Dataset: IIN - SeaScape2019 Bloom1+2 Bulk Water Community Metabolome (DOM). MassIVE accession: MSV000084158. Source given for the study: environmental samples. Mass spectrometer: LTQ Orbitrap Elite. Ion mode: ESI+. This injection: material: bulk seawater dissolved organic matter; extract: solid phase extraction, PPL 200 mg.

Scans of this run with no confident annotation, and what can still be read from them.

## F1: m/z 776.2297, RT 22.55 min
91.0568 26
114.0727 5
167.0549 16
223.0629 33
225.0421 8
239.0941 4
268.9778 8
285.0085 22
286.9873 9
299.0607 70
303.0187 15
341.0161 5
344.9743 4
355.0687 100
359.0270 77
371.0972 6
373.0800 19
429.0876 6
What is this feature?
Likely siloxane background ion.

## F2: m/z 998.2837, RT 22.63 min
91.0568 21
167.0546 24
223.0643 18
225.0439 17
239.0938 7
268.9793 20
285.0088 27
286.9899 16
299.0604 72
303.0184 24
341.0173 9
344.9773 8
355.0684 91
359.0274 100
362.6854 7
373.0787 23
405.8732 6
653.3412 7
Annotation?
Likely siloxane background ion.

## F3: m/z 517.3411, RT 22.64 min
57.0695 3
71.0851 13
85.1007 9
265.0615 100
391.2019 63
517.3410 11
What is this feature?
Main product ions: 391.2019 C22H32O4P+, 265.0615 C13H14O4P+. Best ion formula, uncertain: C31H50O4P+.

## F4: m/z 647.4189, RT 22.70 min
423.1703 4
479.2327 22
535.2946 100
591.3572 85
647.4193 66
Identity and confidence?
Precursor loses C4H8 to 591.3572. Candidate ion formulas, none certain: C41H60O4P+, score 0.41; C31H59N4O10+, score 0.14. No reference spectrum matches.

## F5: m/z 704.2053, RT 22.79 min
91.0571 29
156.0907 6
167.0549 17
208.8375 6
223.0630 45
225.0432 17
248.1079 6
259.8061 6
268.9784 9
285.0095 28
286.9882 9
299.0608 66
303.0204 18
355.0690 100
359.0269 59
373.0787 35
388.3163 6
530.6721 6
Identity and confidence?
Likely siloxane background ion.

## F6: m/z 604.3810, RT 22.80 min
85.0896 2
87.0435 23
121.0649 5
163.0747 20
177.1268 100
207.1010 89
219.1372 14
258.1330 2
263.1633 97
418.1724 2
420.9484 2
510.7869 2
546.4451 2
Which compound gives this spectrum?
Peaks explained: 263.1633 C16H23O3+, 219.1372 C14H19O2+, 207.1010 C12H15O3+, 177.1268 C12H17O+, 163.0747 C10H11O2+, 87.0435 C4H7O2+. Likely Cc1cc(CCC(=O)OCCOCCOCCOC(=O)CCc2cc(C)c(O)c(C(C)(C)C)c2)cc(C(C)(C)C)c1O (C34H50O8, [M+NH4]+). Likely class: Benzene and substituted derivatives.
Ranked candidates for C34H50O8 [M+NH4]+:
Cc1cc(CCC(=O)OCCOCCOCCOC(=O)CCc2cc(C)c(O)c(C(C)(C)C)c2)cc(C(C)(C)C)c1O: 84%
not listed: 16%

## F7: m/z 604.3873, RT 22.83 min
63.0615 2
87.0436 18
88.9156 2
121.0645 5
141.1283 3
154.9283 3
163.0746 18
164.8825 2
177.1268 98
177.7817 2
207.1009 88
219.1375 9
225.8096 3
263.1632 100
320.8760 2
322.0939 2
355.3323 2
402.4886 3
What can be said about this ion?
Candidate ion formulas, none certain: C27H58NO13+, score 0.56. The first would be C27H54O13 as [M+NH4]+. Under C27H58NO13+: peaks explained: 263.1632 C16H23O3+, 207.1009 C12H15O3+, 177.1268 C12H17O+. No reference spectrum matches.

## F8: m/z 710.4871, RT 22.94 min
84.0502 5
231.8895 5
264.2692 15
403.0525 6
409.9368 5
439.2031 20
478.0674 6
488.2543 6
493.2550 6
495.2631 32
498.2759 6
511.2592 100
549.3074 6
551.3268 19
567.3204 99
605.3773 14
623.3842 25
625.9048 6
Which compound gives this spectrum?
Candidate ion formulas, none certain: C43H69NO5P+, score 0.15. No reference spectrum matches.

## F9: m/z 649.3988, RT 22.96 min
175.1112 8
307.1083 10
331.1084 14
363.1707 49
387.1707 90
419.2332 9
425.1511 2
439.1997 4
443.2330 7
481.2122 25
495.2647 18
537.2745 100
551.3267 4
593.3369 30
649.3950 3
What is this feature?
Precursor loses C4H8 to 593.3369. Candidate ion formulas, none certain: C40H58O5P+, score 0.20. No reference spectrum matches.

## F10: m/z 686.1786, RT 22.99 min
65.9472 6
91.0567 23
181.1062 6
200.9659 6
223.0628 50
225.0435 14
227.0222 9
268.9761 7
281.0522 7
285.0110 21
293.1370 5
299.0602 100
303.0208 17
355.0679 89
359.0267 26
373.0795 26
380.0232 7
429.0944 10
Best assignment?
Likely siloxane background ion.

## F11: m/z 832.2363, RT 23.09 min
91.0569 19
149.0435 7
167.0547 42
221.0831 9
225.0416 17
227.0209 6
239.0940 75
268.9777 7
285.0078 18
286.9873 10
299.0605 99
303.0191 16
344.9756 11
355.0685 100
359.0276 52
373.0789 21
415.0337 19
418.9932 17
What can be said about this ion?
Likely siloxane background ion.

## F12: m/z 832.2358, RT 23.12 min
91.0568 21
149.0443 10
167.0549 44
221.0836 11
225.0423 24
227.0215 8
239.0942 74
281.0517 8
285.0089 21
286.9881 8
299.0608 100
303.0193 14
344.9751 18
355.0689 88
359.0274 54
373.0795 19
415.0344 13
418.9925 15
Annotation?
Likely siloxane background ion.

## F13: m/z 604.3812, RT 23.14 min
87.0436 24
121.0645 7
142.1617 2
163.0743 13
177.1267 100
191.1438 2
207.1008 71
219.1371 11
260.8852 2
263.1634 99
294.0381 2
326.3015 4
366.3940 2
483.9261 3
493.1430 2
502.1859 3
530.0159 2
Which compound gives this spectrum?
Assigned ions: 263.1634 C16H23O3+, 207.1008 C12H15O3+, 177.1267 C12H17O+, 87.0436 C4H7O2+. Likely Cc1cc(CCC(=O)OCCOCCOCCOC(=O)CCc2cc(C)c(O)c(C(C)(C)C)c2)cc(C(C)(C)C)c1O (C34H50O8, [M+NH4]+).
Ranked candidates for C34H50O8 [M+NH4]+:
Cc1cc(CCC(=O)OCCOCCOCCOC(=O)CCc2cc(C)c(O)c(C(C)(C)C)c2)cc(C(C)(C)C)c1O: 84%
not listed: 16%

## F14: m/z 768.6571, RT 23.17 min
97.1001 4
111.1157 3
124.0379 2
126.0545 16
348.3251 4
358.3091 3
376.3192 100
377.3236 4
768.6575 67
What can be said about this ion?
Fragments: 376.3192 C24H42NO2+, 126.0545 C6H8NO2+. Best ion formula, uncertain: C48H86N3O4+.

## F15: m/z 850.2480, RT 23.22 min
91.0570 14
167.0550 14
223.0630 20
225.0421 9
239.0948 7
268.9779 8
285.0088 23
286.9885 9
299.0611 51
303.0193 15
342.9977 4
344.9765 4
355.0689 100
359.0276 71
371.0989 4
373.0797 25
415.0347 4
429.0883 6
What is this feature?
Likely siloxane background ion.

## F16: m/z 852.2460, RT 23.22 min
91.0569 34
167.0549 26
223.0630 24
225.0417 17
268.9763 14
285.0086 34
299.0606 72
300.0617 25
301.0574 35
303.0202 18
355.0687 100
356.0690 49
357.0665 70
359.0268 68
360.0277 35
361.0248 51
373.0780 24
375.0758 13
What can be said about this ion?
Likely siloxane background ion.

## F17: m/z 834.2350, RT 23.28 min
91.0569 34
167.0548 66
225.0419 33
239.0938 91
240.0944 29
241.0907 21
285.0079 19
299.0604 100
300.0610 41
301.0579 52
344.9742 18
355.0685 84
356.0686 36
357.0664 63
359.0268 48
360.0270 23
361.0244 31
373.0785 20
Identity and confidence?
No formula scored well. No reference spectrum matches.

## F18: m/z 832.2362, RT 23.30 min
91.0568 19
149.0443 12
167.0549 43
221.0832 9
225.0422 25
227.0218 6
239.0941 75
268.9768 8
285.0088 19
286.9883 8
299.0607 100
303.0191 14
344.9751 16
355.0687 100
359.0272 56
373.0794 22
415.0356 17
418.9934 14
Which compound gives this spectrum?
Likely siloxane background ion.

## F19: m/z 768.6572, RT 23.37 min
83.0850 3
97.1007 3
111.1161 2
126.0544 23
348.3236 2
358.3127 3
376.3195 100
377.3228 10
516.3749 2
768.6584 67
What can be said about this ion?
Fragment formulas: 376.3195 C24H42NO2+, 126.0544 C6H8NO2+. Best ion formula, uncertain: C48H86N3O4+.

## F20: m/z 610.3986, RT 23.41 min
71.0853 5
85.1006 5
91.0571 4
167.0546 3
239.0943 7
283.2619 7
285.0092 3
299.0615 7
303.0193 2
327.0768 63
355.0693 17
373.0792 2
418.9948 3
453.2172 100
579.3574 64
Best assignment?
Precursor loses CH5N to 579.3574. Low-mass fragments fit 71.0853 C5H11+. No formula scored well. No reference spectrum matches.

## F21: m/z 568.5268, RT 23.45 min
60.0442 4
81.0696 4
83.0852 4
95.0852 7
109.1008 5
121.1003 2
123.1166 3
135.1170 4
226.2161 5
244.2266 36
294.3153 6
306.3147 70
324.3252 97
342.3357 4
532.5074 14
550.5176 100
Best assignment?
Precursor loses H2O to 550.5176, 2 H2O to 532.5074. Fragments: 550.5176 C35H68NO3+, 324.3252 C21H42NO+. Tentatively the lipid Cer 35:1;O3 (C35H69NO4, [M+H]+).

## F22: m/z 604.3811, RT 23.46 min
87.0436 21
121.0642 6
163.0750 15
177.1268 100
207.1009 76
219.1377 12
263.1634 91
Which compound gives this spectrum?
Likely Cc1cc(CCC(=O)OCCOCCOCCOC(=O)CCc2cc(C)c(O)c(C(C)(C)C)c2)cc(C(C)(C)C)c1O (C34H50O8, [M+NH4]+).
Ranked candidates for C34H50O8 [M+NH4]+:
Cc1cc(CCC(=O)OCCOCCOCCOC(=O)CCc2cc(C)c(O)c(C(C)(C)C)c2)cc(C(C)(C)C)c1O: 84%
not listed: 16%

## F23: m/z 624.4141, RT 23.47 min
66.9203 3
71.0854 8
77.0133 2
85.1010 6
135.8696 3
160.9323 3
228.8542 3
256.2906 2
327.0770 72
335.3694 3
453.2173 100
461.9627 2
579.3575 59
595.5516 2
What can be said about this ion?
Precursor loses C2H7N to 579.3575. Low-mass fragments fit 85.1010 C6H13+, 71.0854 C5H11+. No formula scored well. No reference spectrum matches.

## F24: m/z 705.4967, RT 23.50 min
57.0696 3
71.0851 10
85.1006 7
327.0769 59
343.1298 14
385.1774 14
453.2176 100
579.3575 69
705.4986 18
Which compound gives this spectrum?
Fragments: 579.3575 C36H52O4P+, 453.2176 C27H34O4P+, 327.0769 C18H16O4P+. Best ion formula, uncertain: C45H70O4P+.
Ranked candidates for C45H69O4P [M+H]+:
tris(2-nonylphenyl) phosphate, CCCCCCCCCc1ccccc1OP(=O)(Oc1ccccc1CCCCCCCCC)Oc1ccccc1CCCCCCCCC: 9%
tris[2-(7-methyloctyl)phenyl] phosphate, CC(C)CCCCCCc1ccccc1OP(=O)(Oc1ccccc1CCCCCCC(C)C)Oc1ccccc1CCCCCCC(C)C: 7%
tris(4-nonylphenyl) phosphate, CCCCCCCCCc1ccc(OP(=O)(Oc2ccc(CCCCCCCCC)cc2)Oc2ccc(CCCCCCCCC)cc2)cc1: 7%
CCCCCCC(C)(C)c1ccc(OP(=O)(Oc2ccc(C(C)(C)CCCCCC)cc2)Oc2ccc(C(C)(C)CCCCCC)cc2)cc1 (in silico): 4%
not listed: 73%

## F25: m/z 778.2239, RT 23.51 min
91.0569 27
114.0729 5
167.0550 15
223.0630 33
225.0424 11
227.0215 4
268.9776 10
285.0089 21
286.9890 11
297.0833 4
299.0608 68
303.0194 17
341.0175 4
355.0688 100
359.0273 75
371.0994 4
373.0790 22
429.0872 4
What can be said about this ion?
Likely siloxane background ion.
